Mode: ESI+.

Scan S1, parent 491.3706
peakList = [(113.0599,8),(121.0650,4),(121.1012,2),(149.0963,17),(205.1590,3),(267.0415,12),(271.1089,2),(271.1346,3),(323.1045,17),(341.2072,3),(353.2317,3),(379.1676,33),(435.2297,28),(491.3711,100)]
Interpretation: Ion formula probably C28H52NaO5+. This scan alone may not settle the call. tR 402 s.

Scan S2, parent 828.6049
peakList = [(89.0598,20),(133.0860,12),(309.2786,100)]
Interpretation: [M+NH4]+ of C42H82O14; a weak lead is CCCCCCCCC=CCCCCCCCC(=O)OCCOCCOCCOCCOCCOCCOCCOCCOCCOCCOCCOCCO or something close to it. Confidence 0.68. tR 398 s.
Peaks:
89.0598 C4H9O2+
133.0860 C6H13O3+
309.2786 C20H37O2+
Structure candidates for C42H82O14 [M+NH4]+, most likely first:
CCCCCCCCC=CCCCCCCCC(=O)OCCOCCOCCOCCOCCOCCOCCOCCOCCOCCOCCOCCO (0.68)
none of these (0.32)

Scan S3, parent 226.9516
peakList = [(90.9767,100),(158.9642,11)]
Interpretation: Likely inorganic or metal-containing ion. Confidence 0.65. tR 418 s.

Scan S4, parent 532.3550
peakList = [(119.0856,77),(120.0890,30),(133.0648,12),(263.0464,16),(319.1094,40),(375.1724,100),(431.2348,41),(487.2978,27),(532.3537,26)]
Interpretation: Ion formula probably C31H48NO6+. What was isolated is the M+2 isotope of that ion. tR 396 s.

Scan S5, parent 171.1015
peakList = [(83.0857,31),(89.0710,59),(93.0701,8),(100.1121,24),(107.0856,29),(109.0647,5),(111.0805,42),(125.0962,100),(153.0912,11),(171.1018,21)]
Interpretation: C9H15O3+; most likely C9H14O3 as [M+H]+. No structure assigned. Confidence 0.79. tR 426 s.
Peaks:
83.0857 C6H11+
93.0701 C7H9+
107.0856 C8H11+
109.0647 C7H9O+
111.0805 C7H11O+
125.0962 C8H13O+
153.0912 C9H13O2+
171.1018 C9H15O3+ precursor

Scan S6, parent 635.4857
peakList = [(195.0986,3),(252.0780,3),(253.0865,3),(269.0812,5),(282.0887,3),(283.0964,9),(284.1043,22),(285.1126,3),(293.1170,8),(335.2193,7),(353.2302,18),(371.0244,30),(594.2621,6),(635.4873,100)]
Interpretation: Ion formula C36H68NaO7+; adduct and structure open. This scan alone may not settle the call. tR 405 s.

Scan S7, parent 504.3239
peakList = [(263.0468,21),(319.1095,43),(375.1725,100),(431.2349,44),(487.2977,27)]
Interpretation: Tentatively CC(C)(C)c1cc2c(c(C(C)(C)C)c1)OP(=O)(O)Oc1c(cc(C(C)(C)C)cc1C(C)(C)C)C2 (C29H43O4P, [M+NH4]+). Confidence 0.63. tR 401 s.
Peaks:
263.0468 C13H12O4P+
319.1095 C17H20O4P+
375.1725 C21H28O4P+
431.2349 C25H36O4P+
487.2977 C29H44O4P+
Structure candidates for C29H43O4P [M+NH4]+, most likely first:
CC(C)(C)c1cc2c(c(C(C)(C)C)c1)OP(=O)(O)Oc1c(cc(C(C)(C)C)cc1C(C)(C)C)C2 (0.63)
none of these (0.37)

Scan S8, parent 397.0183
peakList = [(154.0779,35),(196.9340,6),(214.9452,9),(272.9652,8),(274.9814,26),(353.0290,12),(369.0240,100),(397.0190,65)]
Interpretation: Ranked ion formulas (unconfirmed): C19H14BrN2O3+ (score 0.33, explains 84%). Precursor loses CO to 369.0240, CO2 to 353.0290. tR 425 s.

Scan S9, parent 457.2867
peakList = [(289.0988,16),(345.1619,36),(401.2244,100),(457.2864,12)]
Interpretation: C28H42O3P+; most likely C28H41O3P as [M+H]+. No structure assigned. Confidence 0.71. tR 419 s.
Peaks:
289.0988 C16H18O3P+
345.1619 C20H26O3P+
401.2244 C24H34O3P+
457.2864 C28H42O3P+ precursor
Structure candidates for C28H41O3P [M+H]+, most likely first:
CC(C)(C)c1cc(C(C)(C)C)c2op(O)oc3c(C(C)(C)C)cc(C(C)(C)C)cc3c2c1 (0.27)
none of these (0.73)

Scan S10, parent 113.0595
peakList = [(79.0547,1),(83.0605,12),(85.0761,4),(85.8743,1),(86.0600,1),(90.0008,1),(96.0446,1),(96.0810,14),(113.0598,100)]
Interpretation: C6H9O2+; most likely C6H8O2 as [M+H]+. No structure assigned. tR 415 s.

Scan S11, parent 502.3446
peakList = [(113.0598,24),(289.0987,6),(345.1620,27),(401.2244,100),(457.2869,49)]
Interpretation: Ranked ion formulas (unconfirmed): C30H49NO3P+ (score 0.23, explains 96%). Precursor loses C2H7N to 457.2869. Low-mass fragments fit 113.0598 C6H9O2+. tR 419 s.

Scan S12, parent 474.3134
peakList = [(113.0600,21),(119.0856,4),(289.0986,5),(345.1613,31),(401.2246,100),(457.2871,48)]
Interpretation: Ion formula probably C28H45NO3P+. This scan alone may not settle the call. Confidence 0.67. tR 419 s.
Peaks:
119.0856 C9H11+
289.0986 C16H18O3P+
345.1613 C20H26O3P+
401.2246 C24H34O3P+
457.2871 C28H42O3P+

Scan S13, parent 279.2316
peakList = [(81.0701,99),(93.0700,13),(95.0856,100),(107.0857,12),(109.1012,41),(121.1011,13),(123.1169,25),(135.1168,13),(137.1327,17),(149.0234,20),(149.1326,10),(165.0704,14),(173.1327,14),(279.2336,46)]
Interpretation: Likely the lipid FA 18:3 (C18H30O2, [M+H]+). Confidence 0.83. tR 400 s.
Peaks:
81.0701 C6H9+
93.0700 C7H9+
95.0856 C7H11+
107.0857 C8H11+
109.1012 C8H13+
121.1011 C9H13+
123.1169 C9H15+
135.1168 C10H15+
137.1327 C10H17+
149.1326 C11H17+
279.2336 C18H31O2+ precursor

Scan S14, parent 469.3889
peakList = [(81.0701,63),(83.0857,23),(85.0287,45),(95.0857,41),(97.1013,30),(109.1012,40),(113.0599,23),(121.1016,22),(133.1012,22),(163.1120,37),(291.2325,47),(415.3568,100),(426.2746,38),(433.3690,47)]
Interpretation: Ion formula probably C28H53O5+. This scan alone may not settle the call. Confidence 0.72. tR 402 s.
Peaks:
81.0701 C6H9+
83.0857 C6H11+
85.0287 C4H5O2+
95.0857 C7H11+
97.1013 C7H13+
109.1012 C8H13+
113.0599 C6H9O2+
121.1016 C9H13+
133.1012 C10H13+
163.1120 C11H15O+
415.3568 C28H47O2+
433.3690 C28H49O3+

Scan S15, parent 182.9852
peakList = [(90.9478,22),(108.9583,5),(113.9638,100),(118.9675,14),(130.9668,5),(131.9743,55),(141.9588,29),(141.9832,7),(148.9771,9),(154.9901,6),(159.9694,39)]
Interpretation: Likely inorganic or metal-containing ion. Confidence 0.80. tR 401 s.

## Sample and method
Source: Homo sapiens
MS platform: Q Exactive
Clinical group: no disease reported
Extract: methanol-water (1:1)
Material: tooth powder
Method: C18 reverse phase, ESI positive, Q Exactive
Study: phase2 1000 teeth
Keywords: Teeth, Stains
